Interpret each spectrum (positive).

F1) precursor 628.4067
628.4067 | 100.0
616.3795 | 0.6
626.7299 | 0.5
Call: Likely multiply charged ion. This ion alone may not settle the call. Estimated probability 0.90. The spectrum may be mixed. Retention 548 s. Energy setting: 15.

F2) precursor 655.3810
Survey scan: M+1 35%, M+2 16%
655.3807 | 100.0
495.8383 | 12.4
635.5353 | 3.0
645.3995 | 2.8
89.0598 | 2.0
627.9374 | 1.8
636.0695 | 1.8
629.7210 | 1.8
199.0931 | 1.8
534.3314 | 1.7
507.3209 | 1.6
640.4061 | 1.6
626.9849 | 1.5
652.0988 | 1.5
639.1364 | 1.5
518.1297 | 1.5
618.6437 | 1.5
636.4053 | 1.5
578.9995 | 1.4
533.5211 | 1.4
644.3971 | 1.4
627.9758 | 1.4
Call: The ion is C33H60KO10+. This ion alone may not settle the call. Retention 558 s. Energy setting: 15.

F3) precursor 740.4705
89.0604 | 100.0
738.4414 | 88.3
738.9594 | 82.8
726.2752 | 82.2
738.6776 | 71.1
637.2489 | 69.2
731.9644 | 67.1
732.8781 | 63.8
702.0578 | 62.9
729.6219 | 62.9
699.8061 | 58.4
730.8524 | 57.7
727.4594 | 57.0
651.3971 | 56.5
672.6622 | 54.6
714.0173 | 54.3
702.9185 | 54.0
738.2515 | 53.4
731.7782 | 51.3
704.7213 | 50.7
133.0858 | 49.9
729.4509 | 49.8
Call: Likely multiply charged ion. This ion alone may not settle the call. Estimated probability 0.90. The spectrum may be mixed. Retention 581 s. Energy setting: 15.

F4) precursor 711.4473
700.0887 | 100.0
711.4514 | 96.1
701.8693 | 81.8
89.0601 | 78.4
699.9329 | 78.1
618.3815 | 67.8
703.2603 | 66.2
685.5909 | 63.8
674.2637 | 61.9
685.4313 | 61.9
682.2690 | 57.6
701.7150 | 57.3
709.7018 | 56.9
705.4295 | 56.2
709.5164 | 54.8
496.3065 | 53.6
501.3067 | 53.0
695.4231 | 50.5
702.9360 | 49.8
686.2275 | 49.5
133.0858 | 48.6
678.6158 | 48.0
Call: Likely multiply charged ion. This ion alone may not settle the call. Estimated probability 0.90. The spectrum may be mixed. Retention 585 s. Energy setting: 15.

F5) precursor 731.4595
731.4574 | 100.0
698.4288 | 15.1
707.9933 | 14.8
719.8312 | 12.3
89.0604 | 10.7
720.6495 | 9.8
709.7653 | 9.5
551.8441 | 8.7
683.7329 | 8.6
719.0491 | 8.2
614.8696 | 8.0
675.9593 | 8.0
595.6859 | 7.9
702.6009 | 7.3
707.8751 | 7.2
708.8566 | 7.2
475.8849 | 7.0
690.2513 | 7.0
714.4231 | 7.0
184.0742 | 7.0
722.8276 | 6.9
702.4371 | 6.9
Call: Likely multiply charged ion. This ion alone may not settle the call. Estimated probability 0.90. The spectrum may be mixed. Retention 588 s. Energy setting: 15.

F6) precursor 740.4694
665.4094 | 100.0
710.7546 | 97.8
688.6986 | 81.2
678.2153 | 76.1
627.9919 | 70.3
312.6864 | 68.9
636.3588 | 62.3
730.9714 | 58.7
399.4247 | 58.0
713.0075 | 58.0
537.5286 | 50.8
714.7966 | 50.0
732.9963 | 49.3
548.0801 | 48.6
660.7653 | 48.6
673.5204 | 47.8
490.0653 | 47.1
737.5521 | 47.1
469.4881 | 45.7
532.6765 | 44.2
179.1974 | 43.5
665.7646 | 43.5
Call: Likely multiply charged ion. This ion alone may not settle the call. Estimated probability 0.90. The spectrum may be mixed. Retention 715 s. Energy setting: 15.

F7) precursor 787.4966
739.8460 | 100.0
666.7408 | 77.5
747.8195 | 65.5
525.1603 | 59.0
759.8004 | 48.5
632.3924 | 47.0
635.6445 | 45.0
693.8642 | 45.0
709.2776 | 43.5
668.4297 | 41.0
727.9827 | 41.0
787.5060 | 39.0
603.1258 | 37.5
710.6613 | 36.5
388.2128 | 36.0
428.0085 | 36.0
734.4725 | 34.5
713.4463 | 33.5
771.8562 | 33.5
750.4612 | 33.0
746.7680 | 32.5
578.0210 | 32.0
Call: Best ion formula, uncertain: C44H72N2O8P+. This ion alone may not settle the call. The spectrum may be mixed. Retention 720 s. Energy setting: 15.

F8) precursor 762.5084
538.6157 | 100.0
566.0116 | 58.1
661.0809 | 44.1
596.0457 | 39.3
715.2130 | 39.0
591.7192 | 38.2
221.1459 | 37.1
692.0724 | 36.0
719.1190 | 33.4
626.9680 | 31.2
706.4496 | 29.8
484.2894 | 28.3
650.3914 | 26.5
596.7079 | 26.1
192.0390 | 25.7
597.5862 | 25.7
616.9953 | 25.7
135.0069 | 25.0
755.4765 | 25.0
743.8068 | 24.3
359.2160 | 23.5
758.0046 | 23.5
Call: Formula: undetermined. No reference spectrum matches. The spectrum may be mixed. Retention 774 s. Energy setting: 15.

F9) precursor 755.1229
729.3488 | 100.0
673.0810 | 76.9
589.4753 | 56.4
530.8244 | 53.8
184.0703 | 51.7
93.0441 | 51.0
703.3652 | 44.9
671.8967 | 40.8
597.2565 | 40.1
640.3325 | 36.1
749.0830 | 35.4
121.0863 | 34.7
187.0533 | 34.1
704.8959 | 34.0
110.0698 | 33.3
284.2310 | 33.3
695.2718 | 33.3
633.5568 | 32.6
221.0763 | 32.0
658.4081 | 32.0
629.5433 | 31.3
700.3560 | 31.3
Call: Formula: undetermined. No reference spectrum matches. The spectrum may be mixed. Retention 815 s. Energy setting: 15.

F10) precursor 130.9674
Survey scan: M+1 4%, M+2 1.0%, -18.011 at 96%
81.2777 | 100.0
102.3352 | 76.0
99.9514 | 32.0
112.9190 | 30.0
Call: Likely inorganic or metal-containing ion. A better scan would help confirm this. Estimated probability 0.58. Retention 856 s. Energy setting: 15.

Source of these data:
Mass spectrometer: Waters SYNAPT G2-S
